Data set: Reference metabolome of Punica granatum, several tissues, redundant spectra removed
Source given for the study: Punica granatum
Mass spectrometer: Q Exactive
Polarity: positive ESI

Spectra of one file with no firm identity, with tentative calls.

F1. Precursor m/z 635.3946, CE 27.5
- 91.0548 (21.40) C7H7+
- 95.0861 (18.51) C7H11+
- 105.0704 (17.40) C8H9+
- 107.0860 (18.99) C8H11+
- 119.0496 (28.91) C8H7O+
- 119.0858 (25.81) C9H11+
- 147.0442 (100.00) C9H7O2+
- 201.1639 (20.70) C15H21+
- 407.3313 (21.59) C29H43O+
- 453.3372 (17.60) C30H45O3+ loss of C9H10O4
What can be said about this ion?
Tentatively 3-O-Coumaroylarjunolic acid, CC1(C)CCC2(C(=O)O)CCC3(C)C(=CCC4C5(C)CC(O)C(OC(=O)C=Cc6ccc(O)cc6)C(C)(CO)C5CCC43C)C2C1 or a related isomer (C39H54O7, [M+H]+). Estimated probability 0.51.
Candidates for C39H54O7 [M+H]+, with the chance of each: 3-O-trans-p-coumaroyltormentic acid, CC1CCC2(C(=O)O)CCC3(C)C(=CCC4C5(C)CC(O)C(OC(=O)C=Cc6ccc(O)cc6)C(C)(C)C5CCC43C)C2C1(C)O (0.17); 3-O-Coumaroylarjunolic acid, CC1(C)CCC2(C(=O)O)CCC3(C)C(=CCC4C5(C)CC(O)C(OC(=O)C=Cc6ccc(O)cc6)C(C)(CO)C5CCC43C)C2C1 (0.04); CC1(C)CCC2(C(=O)O)CCC3(C)C(=CCC4C5(C)CC(O)C(O)C(C)(COC(=O)C=Cc6ccc(O)cc6)C5CCC43C)C2C1 (0.04); 3-O-Coumaroylasiatic acid, CC1CCC2(C(=O)O)CCC3(C)C(=CCC4C5(C)CC(O)C(OC(=O)C=Cc6ccc(O)cc6)C(C)(CO)C5CCC43C)C2C1C (0.03); not listed (0.72)

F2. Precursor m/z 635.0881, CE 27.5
- 81.0342 (3.90)
- 153.0184 (37.99) C7H5O4+
- 187.0390 (5.10) C11H7O3+
- 203.0342 (4.00) C11H7O4+
- 215.0340 (3.50)
- 231.0290 (20.30) C12H7O5+
- 241.0134 (4.00)
- 259.0240 (34.79) C13H7O6+
- 277.0345 (100.00) C13H9O7+
- 303.0137 (10.80)
Best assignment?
Likely Corilagin, O=C(OC1OC2COC(=O)c3cc(O)c(O)c(O)c3-c3c(cc(O)c(O)c3O)C(=O)OC(C2O)C1O)c1cc(O)c(O)c(O)c1 or a close isomer (C27H22O18, [M+H]+). Estimated probability 0.73.

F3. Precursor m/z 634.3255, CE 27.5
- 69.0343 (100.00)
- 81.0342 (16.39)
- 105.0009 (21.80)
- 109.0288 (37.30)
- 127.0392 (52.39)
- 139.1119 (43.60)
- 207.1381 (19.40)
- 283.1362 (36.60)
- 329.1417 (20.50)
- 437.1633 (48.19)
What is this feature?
Low-mass fragments fit 139.1119 C9H15O+, 127.0392 C6H7O3+, 109.0288 C6H5O2+. No formula scored well. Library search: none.
